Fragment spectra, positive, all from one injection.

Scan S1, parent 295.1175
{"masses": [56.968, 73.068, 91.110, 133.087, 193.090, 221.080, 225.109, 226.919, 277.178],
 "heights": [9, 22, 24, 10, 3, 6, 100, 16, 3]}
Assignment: Reads as siloxane background ion. This scan alone may not settle the call. (p = 0.93). Eluted at 768 s.

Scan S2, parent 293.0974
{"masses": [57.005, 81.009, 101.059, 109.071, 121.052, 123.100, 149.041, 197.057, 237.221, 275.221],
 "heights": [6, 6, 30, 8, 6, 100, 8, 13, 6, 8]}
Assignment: Ion formula C19H14FO2+; adduct and structure open. This scan alone may not settle the call. Eluted at 768 s.

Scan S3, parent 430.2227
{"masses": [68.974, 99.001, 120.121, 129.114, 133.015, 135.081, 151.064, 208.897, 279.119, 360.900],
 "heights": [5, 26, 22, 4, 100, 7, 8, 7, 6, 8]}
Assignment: Ion formula probably C24H32NO6+. Another ion of the same compound would help confirm this. (p = 0.66). Eluted at 768 s.

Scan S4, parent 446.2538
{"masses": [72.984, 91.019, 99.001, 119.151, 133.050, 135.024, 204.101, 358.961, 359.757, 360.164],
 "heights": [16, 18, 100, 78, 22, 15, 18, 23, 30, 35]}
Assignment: Formula: undetermined. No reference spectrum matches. Eluted at 768 s.

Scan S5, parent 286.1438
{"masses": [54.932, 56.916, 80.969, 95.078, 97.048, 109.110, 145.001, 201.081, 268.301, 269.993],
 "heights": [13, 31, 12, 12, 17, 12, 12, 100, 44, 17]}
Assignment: Ion formula probably C17H20NO3+. Some main peaks are unassigned, so the spectrum may be mixed. Eluted at 768 s.

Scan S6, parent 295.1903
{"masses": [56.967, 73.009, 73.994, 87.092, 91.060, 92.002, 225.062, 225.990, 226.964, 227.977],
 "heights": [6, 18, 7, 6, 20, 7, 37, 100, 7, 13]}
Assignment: Reads as siloxane background ion. This scan alone may not settle the call. (p = 0.93). Eluted at 768 s.

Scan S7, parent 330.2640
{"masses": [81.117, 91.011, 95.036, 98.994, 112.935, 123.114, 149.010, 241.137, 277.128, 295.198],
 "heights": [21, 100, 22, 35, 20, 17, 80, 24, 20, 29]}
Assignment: Ion formula probably C18H36NO4+. Some main peaks are unassigned, so the spectrum may be mixed. Eluted at 768 s.

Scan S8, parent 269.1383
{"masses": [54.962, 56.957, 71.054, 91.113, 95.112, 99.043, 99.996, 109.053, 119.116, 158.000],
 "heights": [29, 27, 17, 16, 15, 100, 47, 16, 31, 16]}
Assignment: Ion formula probably C14H21O5+. Some main peaks are unassigned, so the spectrum may be mixed. Eluted at 768 s.

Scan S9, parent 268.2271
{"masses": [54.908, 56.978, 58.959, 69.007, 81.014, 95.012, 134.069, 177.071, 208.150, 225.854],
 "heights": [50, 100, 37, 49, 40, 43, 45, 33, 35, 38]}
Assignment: Ion formula probably C16H30NO2+. Some main peaks are unassigned, so the spectrum may be mixed. Eluted at 768 s.

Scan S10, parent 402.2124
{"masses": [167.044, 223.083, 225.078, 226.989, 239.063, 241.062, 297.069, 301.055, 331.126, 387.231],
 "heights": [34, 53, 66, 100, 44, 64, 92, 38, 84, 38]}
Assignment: Reads as siloxane background ion. This scan alone may not settle the call. (p = 0.93). Eluted at 768 s.

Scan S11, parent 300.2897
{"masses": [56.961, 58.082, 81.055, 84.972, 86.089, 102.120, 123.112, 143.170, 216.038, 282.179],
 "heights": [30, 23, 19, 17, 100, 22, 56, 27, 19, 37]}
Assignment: Ion formula C18H38NO2+; adduct and structure open. Some main peaks are unassigned, so the spectrum may be mixed. Eluted at 768 s.

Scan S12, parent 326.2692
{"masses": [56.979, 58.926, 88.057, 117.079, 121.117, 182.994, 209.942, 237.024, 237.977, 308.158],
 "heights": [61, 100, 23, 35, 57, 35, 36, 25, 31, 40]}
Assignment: Ion formula probably C19H36NO3+. Some main peaks are unassigned, so the spectrum may be mixed. Eluted at 769 s.

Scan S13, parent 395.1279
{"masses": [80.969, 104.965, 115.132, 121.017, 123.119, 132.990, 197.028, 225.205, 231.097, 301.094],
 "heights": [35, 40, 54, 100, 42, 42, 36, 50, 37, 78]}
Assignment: Formula: undetermined. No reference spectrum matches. Eluted at 769 s.

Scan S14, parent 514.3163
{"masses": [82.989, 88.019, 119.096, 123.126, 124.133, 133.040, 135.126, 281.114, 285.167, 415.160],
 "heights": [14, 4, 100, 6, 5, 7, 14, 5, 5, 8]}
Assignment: Ion formula probably C30H44NO6+. This scan alone may not settle the call. Some main peaks are unassigned, so the spectrum may be mixed. Eluted at 769 s.

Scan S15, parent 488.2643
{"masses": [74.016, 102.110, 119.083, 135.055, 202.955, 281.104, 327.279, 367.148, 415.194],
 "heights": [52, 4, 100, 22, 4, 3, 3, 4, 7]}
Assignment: Ion formula probably C27H38NO7+. Some main peaks are unassigned, so the spectrum may be mixed. Eluted at 769 s.

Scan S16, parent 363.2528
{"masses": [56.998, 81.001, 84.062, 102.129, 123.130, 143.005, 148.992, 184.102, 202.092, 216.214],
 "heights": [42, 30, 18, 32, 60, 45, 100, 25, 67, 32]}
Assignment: Ion formula probably C22H35O4+. Some main peaks are unassigned, so the spectrum may be mixed. Eluted at 769 s.

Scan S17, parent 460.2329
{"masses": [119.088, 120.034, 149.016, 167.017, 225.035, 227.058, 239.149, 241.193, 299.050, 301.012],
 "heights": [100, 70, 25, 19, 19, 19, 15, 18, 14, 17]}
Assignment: Ion formula probably C25H34NO7+. This scan alone may not settle the call. Some main peaks are unassigned, so the spectrum may be mixed. Eluted at 769 s.

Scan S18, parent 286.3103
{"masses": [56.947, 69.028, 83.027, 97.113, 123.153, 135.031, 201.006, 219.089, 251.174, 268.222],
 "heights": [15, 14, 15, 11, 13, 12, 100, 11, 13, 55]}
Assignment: Ion formula probably C18H40NO+. Some main peaks are unassigned, so the spectrum may be mixed. Eluted at 769 s.

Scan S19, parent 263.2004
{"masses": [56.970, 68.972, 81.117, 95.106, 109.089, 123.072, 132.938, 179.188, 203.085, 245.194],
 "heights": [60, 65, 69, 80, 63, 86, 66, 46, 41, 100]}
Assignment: Ion formula probably C17H27O2+. Some main peaks are unassigned, so the spectrum may be mixed. Eluted at 770 s.

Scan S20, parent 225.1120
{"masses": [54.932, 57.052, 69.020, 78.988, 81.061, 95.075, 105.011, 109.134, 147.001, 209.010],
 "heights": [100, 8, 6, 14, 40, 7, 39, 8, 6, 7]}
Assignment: Ion formula C12H17O4+; adduct and structure open. This scan alone may not settle the call. Eluted at 770 s.

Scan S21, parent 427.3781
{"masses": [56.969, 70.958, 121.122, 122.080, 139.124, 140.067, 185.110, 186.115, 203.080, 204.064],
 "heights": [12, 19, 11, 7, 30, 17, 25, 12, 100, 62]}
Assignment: Ion formula C26H51O4+; adduct and structure open. This scan alone may not settle the call. Some main peaks are unassigned, so the spectrum may be mixed. Eluted at 770 s.

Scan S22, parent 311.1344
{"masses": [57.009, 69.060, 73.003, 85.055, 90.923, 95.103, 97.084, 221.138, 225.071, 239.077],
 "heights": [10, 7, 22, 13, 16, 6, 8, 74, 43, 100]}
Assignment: Reads as siloxane background ion. This scan alone may not settle the call. (p = 0.93). Eluted at 770 s.

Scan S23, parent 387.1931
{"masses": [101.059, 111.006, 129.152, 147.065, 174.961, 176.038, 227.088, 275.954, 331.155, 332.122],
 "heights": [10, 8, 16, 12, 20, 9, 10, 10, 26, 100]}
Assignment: Ion formula probably C21H27N2O5+. This scan alone may not settle the call. Some main peaks are unassigned, so the spectrum may be mixed. Eluted at 770 s.

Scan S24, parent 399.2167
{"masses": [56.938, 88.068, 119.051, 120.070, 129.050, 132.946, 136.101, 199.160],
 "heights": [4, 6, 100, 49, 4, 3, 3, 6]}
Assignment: Ion formula probably C24H31O5+. This scan alone may not settle the call. Some main peaks are unassigned, so the spectrum may be mixed. Eluted at 770 s.

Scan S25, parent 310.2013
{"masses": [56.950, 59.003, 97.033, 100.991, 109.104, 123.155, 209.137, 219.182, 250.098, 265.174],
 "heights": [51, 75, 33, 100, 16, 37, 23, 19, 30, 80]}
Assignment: Ion formula probably C17H28NO4+. Some main peaks are unassigned, so the spectrum may be mixed. Eluted at 770 s.

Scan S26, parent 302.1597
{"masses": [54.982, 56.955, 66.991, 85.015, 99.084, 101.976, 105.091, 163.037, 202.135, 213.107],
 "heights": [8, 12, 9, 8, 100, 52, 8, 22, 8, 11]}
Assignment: Ion formula C14H24NO6+; adduct and structure open. This scan alone may not settle the call. Some main peaks are unassigned, so the spectrum may be mixed. Eluted at 770 s.

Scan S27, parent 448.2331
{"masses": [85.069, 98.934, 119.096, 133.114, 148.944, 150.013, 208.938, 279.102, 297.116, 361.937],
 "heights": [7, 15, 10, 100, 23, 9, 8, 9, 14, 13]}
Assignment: Ion formula C24H34NO7+; adduct and structure open. This scan alone may not settle the call. Some main peaks are unassigned, so the spectrum may be mixed. Eluted at 770 s.

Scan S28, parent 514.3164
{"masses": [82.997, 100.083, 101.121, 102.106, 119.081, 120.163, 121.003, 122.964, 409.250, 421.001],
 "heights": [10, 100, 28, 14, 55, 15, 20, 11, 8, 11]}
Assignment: Ion formula probably C30H44NO6+. This scan alone may not settle the call. Some main peaks are unassigned, so the spectrum may be mixed. Eluted at 770 s.

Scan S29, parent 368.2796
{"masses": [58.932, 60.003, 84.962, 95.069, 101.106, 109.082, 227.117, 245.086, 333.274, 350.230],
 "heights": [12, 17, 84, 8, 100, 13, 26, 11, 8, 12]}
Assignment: Ion formula probably C21H38NO4+. Some main peaks are unassigned, so the spectrum may be mixed. Eluted at 771 s.

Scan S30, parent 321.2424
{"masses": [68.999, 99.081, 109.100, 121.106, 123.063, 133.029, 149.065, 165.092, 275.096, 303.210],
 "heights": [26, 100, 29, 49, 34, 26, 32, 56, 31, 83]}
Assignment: Peaks explained: 133.029 C8H5O2+, 109.100 C8H13+, 99.081 C6H11O+. Ion formula C20H33O3+; adduct and structure open. Eluted at 771 s.

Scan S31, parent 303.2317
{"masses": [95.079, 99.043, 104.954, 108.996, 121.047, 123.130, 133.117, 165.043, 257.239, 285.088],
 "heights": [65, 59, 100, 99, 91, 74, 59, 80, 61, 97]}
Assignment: Ion formula probably C20H31O2+. Eluted at 771 s.

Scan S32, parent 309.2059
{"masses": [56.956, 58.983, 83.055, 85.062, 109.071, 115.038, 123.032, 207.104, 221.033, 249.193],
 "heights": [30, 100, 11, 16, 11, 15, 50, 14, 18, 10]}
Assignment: Ion formula C18H29O4+; adduct and structure open. This scan alone may not settle the call. Some main peaks are unassigned, so the spectrum may be mixed. Eluted at 771 s.

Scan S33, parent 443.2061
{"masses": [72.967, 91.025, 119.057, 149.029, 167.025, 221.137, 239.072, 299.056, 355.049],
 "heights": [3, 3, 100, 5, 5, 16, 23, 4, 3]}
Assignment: Ion formula probably C25H31O7+. Another ion of the same compound would help confirm this. Some main peaks are unassigned, so the spectrum may be mixed. Eluted at 771 s.

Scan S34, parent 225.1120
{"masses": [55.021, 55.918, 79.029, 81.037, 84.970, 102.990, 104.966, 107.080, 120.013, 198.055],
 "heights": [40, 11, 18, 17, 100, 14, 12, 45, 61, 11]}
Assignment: Ion formula C12H17O4+; adduct and structure open. This scan alone may not settle the call. Some main peaks are unassigned, so the spectrum may be mixed. Eluted at 771 s.

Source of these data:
Organism: Homo sapiens
Acquired on: Orbitrap Eclipse
Run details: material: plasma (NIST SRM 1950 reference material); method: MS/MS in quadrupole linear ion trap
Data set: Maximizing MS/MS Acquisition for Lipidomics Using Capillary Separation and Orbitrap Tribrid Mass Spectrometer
Keywords: lipidomics, nanoLC, tribrid instrument
Accession: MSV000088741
